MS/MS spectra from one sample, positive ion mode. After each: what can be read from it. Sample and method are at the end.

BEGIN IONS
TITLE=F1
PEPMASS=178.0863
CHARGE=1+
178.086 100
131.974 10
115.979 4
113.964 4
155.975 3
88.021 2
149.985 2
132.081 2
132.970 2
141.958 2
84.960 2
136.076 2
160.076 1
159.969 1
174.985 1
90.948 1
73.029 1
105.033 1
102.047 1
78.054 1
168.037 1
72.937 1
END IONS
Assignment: Composition C10H12NO2+; not identified further. Another ion of the same compound would help confirm this. It comes off at 17 s.

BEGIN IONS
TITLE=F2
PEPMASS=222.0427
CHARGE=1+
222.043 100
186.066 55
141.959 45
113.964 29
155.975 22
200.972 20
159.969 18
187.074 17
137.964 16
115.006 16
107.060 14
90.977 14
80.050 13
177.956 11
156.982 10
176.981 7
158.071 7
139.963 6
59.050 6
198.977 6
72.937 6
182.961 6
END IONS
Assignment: Tentative composition C10H9ClN3O+. It comes off at 125 s.

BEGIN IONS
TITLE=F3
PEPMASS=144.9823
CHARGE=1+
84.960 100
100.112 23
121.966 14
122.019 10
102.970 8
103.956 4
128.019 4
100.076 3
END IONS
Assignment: Reads as inorganic or metal-containing ion. It comes off at 135 s.

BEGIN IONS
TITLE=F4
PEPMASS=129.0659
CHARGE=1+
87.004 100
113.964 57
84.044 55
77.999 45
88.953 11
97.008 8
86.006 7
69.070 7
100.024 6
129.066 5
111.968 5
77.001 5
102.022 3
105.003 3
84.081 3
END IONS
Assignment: Tentative composition C5H9N2O2+. The call may need more than this one scan. Some main peaks are unassigned, so the spectrum may be mixed. It comes off at 137 s.

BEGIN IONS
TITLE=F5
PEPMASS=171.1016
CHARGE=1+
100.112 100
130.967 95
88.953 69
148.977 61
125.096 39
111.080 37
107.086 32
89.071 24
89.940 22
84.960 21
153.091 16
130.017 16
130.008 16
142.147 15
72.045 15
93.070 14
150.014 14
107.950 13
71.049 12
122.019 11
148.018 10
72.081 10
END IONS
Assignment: Tentative composition C9H15O3+. Another ion of the same compound would help confirm this. Some main peaks are unassigned, so the spectrum may be mixed. It comes off at 146 s.

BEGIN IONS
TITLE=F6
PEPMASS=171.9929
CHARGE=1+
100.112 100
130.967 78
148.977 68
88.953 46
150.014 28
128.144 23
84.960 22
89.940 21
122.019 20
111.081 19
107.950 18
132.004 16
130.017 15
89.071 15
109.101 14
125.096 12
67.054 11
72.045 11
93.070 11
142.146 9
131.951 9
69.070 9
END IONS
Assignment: Likely iron adduct ion: FeC4H8N2O2+. It comes off at 150 s.

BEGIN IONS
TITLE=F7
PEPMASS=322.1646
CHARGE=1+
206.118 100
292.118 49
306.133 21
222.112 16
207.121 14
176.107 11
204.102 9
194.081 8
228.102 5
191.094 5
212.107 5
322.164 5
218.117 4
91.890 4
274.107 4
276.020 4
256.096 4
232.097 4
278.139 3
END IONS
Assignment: Ion C17H24NO5+, likely [M+H]+ of C17H23NO5; structure open. It comes off at 157 s.
Peak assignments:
  322.164 C17H24NO5+ precursor
  306.133 C16H20NO5+ (CH4 lost)
  292.118 C15H18NO5+ (C2H6 lost)
  274.107 C15H16NO4+ (C2H8O lost)
  228.102 C14H14NO2+ (C3H10O3 lost)
  222.112 C12H16NO3+ (C5H8O2 lost)
  218.117 C13H16NO2+ (C4H8O3 lost)
  212.107 C14H14NO+ (C3H10O4 lost)
  206.118 C12H16NO2+ (C5H8O3 lost)
  204.102 C12H14NO2+ (C5H10O3 lost)
  194.081 C10H12NO3+ (C7H12O2 lost)
  176.107 C11H14NO+ (C6H10O4 lost)

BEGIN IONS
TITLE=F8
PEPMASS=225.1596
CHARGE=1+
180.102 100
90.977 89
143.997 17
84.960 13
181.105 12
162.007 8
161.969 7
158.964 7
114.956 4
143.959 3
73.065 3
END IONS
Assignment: Tentative composition C12H21N2O2+. Some main peaks are unassigned, so the spectrum may be mixed. It comes off at 164 s.

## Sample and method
MS platform: Q Exactive
Run type: pooled QC
Study: Mice GI lumen contents
